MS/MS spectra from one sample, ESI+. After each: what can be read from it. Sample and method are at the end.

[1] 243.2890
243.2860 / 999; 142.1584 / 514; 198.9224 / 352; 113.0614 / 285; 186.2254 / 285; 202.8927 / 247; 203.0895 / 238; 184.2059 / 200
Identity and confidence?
Tentative composition C16H36N+. The selected precursor is its M+1 isotope peak. Observed at 284 s.

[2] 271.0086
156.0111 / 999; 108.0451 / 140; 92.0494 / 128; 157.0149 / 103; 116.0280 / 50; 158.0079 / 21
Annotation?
Candidate ion formulas, none certain: C11H6ClF2N2O2+ (72% of fragment height). Observed at 160 s.

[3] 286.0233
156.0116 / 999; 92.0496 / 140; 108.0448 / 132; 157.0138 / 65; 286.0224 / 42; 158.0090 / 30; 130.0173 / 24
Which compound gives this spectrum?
[M+H]+ of C10H9ClN4O2S; probably Sulfachloropyridazine, Nc1ccc(S(=O)(=O)Nc2ccc(Cl)nn2)cc1 or a near isomer. Class: Benzene and substituted derivatives. The selected precursor is its M+1 isotope peak. Observed at 173 s.

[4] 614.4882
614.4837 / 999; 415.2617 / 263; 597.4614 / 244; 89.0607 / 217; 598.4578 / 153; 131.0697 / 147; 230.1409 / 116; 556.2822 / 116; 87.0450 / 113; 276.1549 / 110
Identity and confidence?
Tentative composition C31H68NO10+. This scan alone may not settle the call. Observed at 409 s.

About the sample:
Species: Homo sapiens
Mass spectrometer: maXis
Study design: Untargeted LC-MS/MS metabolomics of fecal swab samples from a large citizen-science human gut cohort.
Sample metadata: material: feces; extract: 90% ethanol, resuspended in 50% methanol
Project: AmericanGut3K dataset
Repository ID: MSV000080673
